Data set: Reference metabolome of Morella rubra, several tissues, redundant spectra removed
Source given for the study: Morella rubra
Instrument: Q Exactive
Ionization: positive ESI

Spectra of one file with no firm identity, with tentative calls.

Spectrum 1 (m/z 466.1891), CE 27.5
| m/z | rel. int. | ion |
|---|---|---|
| 123.0442 | 24 | C7H7O2+ |
| 137.0596 | 100 | C8H9O2+ |
| 155.0160 | 41 | C7H7O2S+ |
| 163.0751 | 20 | C10H11O2+ |
| 177.0910 | 25 | C11H13O2+ |
| 179.0159 | 22 | C9H7O2S+ |
| 181.0317 | 27 | C9H9O2S+ |
| 191.1063 | 22 | C12H15O2+ |
| 217.1221 | 31 | C14H17O2+ |
| 302.0414 | 25 |  |
| 303.0496 | 88 | C15H11O7+ |
| 359.1303 | 30 |  |
| 385.1462 | 69 | C22H25O4S+ |
| 448.1781 | 25 | C23H30NO6S+ |
What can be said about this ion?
Best ion formula, uncertain: C23H32NO7S+. Estimated probability 0.66.

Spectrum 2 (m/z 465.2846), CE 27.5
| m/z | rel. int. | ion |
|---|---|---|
| 67.0550 | 68 | C5H7+ |
| 79.0549 | 60 | C6H7+ |
| 81.0341 | 41 | C5H5O+ |
| 81.0705 | 52 | C6H9+ |
| 85.0291 | 32 | C4H5O2+ |
| 91.0547 | 45 | C7H7+ |
| 93.0704 | 59 | C7H9+ |
| 95.0496 | 42 | C6H7O+ |
| 107.0859 | 32 | C8H11+ |
| 135.1168 | 40 | C10H15+ |
| 193.1223 | 41 | C12H17O2+ |
| 211.1329 | 48 | C12H19O3+ |
| 303.0498 | 100 |  |
| 465.2845 | 59 | C26H41O7+ (precursor) |
Which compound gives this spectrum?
Ion formula C26H41O7+; adduct and structure open. Estimated probability 0.96.

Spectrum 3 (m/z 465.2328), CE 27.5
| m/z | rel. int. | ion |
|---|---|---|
| 67.0550 | 15 | C5H7+ |
| 81.0705 | 49 | C6H9+ |
| 85.0290 | 15 | C4H5O2+ |
| 91.0548 | 15 | C7H7+ |
| 105.0703 | 21 | C8H9+ |
| 119.0857 | 15 | C9H11+ |
| 121.1014 | 13 | C9H13+ |
| 123.1170 | 18 | C9H15+ |
| 147.1168 | 46 | C11H15+ |
| 165.1275 | 23 | C11H17O+ |
| 267.1590 | 37 | C15H23O4+ |
| 285.1695 | 100 | C15H25O5+ |
| 303.0498 | 47 |  |
| 319.0450 | 25 |  |
What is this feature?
Likely formula C21H36O11 ([M+H]+, ion C21H37O11+). Estimated probability 0.89.
